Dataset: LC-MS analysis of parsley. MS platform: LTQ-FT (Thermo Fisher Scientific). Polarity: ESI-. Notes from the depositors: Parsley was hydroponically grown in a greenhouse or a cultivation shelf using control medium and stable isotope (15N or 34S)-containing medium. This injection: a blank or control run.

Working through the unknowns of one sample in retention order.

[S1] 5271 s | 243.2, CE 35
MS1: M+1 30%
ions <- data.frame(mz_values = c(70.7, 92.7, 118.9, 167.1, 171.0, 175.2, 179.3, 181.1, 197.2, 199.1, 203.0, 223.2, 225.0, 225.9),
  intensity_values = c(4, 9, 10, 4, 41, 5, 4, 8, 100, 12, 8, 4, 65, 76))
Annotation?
Tentative composition C14H27O3-. This scan alone may not settle the call.

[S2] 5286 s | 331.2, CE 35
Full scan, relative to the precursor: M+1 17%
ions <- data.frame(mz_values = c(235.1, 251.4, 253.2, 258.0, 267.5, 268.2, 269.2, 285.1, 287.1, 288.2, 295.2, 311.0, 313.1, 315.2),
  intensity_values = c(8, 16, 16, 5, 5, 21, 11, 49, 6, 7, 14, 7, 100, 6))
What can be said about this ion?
Tentative composition C18H35O5-. Another ion of the same compound would help confirm this.

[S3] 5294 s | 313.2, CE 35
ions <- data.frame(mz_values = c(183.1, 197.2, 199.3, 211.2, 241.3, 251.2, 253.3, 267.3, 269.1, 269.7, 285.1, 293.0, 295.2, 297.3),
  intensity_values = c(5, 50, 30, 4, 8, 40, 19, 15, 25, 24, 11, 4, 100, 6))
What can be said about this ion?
Tentative composition C18H33O4-. This scan alone may not settle the call.

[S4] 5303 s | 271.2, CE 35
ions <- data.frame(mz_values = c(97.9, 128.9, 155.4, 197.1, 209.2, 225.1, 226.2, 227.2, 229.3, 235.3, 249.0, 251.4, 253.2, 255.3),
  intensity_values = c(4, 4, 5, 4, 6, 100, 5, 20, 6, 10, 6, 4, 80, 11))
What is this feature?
Tentative composition C16H31O3-. This spectrum alone may not be enough to confirm it.

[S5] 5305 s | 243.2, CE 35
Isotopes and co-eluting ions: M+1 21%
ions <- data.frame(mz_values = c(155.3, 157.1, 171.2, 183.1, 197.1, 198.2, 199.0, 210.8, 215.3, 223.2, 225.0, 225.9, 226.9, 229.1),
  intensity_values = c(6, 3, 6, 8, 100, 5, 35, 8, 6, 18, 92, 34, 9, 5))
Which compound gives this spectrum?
Tentative composition C14H27O3-. This scan alone may not settle the call.

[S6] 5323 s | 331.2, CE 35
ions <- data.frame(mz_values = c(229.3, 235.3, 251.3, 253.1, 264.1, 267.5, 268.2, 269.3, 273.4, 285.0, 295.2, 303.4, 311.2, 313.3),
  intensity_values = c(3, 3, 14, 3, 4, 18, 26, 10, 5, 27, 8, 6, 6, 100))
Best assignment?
Tentative composition C18H35O5-. Another ion of the same compound would help confirm this.

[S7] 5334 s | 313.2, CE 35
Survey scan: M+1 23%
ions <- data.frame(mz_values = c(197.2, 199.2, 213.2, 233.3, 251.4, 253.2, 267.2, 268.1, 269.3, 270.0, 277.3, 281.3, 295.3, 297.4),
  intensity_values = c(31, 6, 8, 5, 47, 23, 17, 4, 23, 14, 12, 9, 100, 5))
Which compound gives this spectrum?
Tentative composition C18H33O4-. This scan alone may not settle the call.

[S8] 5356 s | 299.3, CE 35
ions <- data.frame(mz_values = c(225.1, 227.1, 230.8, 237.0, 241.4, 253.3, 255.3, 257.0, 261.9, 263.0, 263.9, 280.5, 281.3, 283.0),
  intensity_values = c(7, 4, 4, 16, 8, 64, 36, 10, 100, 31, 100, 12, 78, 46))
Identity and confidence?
Tentative composition C18H35O3-. This spectrum alone may not be enough to confirm it.

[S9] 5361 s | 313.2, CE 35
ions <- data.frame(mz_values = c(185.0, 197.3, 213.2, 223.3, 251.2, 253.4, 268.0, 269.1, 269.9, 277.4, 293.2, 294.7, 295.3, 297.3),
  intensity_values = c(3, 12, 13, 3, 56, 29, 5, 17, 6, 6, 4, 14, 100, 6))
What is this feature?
Tentative composition C18H33O4-. This scan alone may not settle the call.

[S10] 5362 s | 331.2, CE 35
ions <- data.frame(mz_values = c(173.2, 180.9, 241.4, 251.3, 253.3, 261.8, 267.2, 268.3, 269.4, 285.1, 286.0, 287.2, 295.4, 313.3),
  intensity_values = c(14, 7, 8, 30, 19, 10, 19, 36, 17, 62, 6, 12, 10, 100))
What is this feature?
Tentative composition C18H35O5-. Another ion of the same compound would help confirm this.

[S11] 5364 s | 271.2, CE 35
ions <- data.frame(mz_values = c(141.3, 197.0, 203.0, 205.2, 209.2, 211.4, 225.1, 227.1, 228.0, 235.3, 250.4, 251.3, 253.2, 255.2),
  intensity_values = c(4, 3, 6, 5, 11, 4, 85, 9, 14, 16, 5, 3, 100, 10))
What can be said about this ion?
Tentative composition C16H31O3-. This spectrum alone may not be enough to confirm it.

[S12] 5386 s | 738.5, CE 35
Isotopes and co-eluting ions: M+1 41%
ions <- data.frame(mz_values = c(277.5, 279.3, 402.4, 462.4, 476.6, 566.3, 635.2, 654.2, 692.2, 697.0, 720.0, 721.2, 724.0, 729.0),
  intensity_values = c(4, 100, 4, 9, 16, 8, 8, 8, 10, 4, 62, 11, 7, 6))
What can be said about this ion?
Tentative composition C41H73NO8P-. This scan alone may not settle the call.

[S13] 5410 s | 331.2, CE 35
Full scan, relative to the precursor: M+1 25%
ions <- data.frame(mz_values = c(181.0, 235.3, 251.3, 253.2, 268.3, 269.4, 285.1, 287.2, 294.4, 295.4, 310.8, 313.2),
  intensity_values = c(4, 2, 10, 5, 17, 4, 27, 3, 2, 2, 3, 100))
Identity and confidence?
Tentative composition C18H35O5-. Another ion of the same compound would help confirm this.

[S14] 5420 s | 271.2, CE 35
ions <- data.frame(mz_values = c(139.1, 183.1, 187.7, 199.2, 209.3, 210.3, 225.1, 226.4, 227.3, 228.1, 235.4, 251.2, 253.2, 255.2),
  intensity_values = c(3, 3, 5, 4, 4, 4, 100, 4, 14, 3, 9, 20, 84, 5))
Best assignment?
Tentative composition C16H31O3-. This scan alone may not settle the call.

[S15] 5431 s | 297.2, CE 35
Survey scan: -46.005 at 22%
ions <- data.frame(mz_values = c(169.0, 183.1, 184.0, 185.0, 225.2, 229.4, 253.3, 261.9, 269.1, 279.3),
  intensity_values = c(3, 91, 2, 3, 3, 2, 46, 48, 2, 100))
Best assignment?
Tentative composition C18H33O3-. This scan alone may not settle the call.

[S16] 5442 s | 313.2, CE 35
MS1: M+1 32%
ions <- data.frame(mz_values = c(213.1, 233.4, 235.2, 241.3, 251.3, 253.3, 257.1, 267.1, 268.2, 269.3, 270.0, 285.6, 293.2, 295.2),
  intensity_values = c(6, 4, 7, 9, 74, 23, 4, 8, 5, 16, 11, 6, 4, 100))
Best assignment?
Tentative composition C18H33O4-. This spectrum alone may not be enough to confirm it.

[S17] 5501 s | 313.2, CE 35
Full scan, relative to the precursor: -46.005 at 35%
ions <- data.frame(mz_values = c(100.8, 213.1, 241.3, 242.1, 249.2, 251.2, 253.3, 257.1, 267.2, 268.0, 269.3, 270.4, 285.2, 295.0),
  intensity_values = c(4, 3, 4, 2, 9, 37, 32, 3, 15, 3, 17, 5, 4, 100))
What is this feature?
Tentative composition C18H33O4-. This spectrum alone may not be enough to confirm it.

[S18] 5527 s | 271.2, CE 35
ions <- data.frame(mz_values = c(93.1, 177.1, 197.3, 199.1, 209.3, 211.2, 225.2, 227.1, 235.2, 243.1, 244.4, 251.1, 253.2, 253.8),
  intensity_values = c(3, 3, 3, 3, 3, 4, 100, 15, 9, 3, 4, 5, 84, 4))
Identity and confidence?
Tentative composition C16H31O3-. This scan alone may not settle the call.

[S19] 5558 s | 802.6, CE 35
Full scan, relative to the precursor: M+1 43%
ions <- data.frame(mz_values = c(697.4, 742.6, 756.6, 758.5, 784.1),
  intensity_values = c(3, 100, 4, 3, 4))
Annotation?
Tentative composition C43H81NO10P-. This spectrum alone may not be enough to confirm it.

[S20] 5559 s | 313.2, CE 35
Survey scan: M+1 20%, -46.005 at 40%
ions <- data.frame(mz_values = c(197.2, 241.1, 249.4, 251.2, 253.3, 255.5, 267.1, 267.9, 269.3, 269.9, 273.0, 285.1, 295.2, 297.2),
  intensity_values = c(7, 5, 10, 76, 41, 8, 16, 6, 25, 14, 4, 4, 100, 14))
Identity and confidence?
Tentative composition C18H33O4-. This spectrum alone may not be enough to confirm it.

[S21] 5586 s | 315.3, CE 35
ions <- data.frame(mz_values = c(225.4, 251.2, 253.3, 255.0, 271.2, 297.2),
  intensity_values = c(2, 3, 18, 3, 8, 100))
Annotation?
Tentative composition C18H35O4-. This spectrum alone may not be enough to confirm it.

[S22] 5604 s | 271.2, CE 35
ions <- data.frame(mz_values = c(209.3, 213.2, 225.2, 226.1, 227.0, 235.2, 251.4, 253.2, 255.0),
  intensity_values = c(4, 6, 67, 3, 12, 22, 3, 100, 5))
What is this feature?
Composition C16H31O3-; not identified further. This scan alone may not settle the call.

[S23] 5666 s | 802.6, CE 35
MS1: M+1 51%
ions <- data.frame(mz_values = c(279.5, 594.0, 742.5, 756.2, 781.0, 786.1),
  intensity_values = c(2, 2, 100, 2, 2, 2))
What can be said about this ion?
Tentative composition C43H81NO10P-. This spectrum alone may not be enough to confirm it.

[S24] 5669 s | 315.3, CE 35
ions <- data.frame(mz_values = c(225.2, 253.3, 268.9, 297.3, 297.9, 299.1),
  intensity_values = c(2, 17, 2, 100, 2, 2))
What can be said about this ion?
Tentative composition C18H35O4-. This scan alone may not settle the call.

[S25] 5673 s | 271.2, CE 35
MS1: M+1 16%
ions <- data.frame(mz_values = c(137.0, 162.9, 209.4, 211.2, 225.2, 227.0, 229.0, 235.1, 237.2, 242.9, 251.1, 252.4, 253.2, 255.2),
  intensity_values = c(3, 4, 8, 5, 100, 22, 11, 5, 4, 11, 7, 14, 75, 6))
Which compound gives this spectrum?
Tentative composition C16H31O3-. This spectrum alone may not be enough to confirm it.

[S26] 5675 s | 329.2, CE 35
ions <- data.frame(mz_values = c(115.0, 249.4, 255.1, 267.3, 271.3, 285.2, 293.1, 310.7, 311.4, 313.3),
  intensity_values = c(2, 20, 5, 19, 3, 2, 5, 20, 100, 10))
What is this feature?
Tentative composition C18H33O5-. Another ion of the same compound would help confirm this.

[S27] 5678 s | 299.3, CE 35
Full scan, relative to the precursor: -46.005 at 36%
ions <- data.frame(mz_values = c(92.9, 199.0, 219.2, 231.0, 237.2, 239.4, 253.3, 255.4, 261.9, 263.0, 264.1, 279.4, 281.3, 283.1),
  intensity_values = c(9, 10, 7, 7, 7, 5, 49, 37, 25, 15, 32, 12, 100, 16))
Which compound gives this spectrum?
Tentative composition C18H35O3-. This scan alone may not settle the call.

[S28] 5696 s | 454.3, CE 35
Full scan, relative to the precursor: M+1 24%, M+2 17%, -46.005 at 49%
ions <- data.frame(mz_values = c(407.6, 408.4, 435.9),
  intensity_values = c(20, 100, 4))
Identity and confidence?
Tentative composition C22H37N4O6-. What was isolated is the M+1 isotope of that ion.

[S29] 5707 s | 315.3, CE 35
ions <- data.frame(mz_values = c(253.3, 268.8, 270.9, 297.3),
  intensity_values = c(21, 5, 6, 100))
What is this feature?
Tentative composition C18H35O4-. This scan alone may not settle the call.
